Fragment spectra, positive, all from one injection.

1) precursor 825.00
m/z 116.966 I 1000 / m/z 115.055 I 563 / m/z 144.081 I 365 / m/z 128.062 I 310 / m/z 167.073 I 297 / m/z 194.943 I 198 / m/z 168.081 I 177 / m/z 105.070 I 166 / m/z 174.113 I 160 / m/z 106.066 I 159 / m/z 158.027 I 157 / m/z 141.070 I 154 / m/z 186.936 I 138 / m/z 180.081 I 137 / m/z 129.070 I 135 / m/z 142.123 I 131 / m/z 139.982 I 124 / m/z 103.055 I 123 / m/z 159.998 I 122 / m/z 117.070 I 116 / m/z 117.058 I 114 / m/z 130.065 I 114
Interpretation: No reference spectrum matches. No confident formula. Low-mass fragments fit 174.113 C8H16NO3+, 144.081 C10H10N+, 142.123 C8H16NO+, 141.070 C11H9+, 130.065 C9H8N+, 129.070 C10H9+, 117.070 C9H9+, 115.055 C9H7+, 106.066 C7H8N+, 105.070 C8H9+, 103.055 C8H7+. Eluted at 215 s.

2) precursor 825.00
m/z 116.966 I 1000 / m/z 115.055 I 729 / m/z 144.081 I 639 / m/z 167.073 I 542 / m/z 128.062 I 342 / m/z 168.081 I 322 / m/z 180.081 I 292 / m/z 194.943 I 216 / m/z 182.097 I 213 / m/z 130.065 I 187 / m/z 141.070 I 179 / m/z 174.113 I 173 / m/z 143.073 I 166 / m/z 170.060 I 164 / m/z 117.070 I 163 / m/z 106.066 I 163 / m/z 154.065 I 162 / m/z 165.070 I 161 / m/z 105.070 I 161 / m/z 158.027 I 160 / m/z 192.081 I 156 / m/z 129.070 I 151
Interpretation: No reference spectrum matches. No confident formula. Low-mass fragments fit 174.113 C8H16NO3+, 144.081 C10H10N+, 141.070 C11H9+, 130.065 C9H8N+, 129.070 C10H9+, 117.070 C9H9+, 115.055 C9H7+, 106.066 C7H8N+, 105.070 C8H9+. Eluted at 215 s.

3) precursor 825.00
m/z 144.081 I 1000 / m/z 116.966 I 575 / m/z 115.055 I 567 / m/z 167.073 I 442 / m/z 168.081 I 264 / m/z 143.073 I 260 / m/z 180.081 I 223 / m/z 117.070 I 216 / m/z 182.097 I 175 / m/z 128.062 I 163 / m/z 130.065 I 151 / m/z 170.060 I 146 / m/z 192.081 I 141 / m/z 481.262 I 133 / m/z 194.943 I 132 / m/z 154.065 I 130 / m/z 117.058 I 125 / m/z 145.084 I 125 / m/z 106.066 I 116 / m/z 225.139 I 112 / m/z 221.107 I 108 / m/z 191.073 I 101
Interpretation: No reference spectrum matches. No confident formula. Low-mass fragments fit 144.081 C10H10N+, 130.065 C9H8N+, 117.070 C9H9+, 115.055 C9H7+, 106.066 C7H8N+. Eluted at 216 s.

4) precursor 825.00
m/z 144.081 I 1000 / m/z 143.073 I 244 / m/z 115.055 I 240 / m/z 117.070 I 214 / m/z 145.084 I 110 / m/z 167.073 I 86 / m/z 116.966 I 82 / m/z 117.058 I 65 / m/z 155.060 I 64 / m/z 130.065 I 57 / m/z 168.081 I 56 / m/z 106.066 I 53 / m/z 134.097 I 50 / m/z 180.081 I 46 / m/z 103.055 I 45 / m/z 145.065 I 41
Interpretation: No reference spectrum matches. No confident formula. Low-mass fragments fit 144.081 C10H10N+, 130.065 C9H8N+, 117.070 C9H9+, 115.055 C9H7+, 106.066 C7H8N+. Eluted at 216 s.

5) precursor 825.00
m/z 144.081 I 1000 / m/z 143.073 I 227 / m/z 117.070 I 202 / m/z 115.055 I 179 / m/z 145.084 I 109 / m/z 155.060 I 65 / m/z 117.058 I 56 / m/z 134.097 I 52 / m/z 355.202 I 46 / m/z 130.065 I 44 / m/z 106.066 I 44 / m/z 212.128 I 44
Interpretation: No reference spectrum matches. No confident formula. Low-mass fragments fit 144.081 C10H10N+, 134.097 C9H12N+, 117.070 C9H9+, 115.055 C9H7+. Eluted at 216 s.

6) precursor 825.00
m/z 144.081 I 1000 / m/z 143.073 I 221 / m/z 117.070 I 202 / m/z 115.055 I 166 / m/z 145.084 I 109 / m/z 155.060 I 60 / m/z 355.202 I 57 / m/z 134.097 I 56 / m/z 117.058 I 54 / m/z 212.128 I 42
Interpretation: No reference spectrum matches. No confident formula. Low-mass fragments fit 144.081 C10H10N+, 134.097 C9H12N+, 117.070 C9H9+, 115.055 C9H7+. Eluted at 217 s.

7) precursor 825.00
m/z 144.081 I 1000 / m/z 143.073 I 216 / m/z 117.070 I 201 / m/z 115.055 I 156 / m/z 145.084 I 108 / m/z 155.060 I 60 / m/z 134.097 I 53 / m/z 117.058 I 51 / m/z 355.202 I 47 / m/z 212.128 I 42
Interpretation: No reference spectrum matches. No confident formula. Low-mass fragments fit 144.081 C10H10N+, 134.097 C9H12N+, 117.070 C9H9+, 115.055 C9H7+. Eluted at 217 s.

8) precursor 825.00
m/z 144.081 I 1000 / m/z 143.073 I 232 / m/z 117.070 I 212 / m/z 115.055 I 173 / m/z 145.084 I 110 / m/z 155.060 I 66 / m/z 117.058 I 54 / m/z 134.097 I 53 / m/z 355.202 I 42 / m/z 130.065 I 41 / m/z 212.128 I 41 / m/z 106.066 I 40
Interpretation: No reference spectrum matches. No confident formula. Low-mass fragments fit 144.081 C10H10N+, 134.097 C9H12N+, 117.070 C9H9+, 115.055 C9H7+. Eluted at 217 s.

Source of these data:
Acquired on: Q Exactive HF
Preparation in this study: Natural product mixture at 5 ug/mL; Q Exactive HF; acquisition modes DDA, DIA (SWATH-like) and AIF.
Method: all-ion fragmentation (AIF), Q Exactive HF
Run type: standard
Dose: 5 ug/mL
Material: mixture of natural product standards
Dataset: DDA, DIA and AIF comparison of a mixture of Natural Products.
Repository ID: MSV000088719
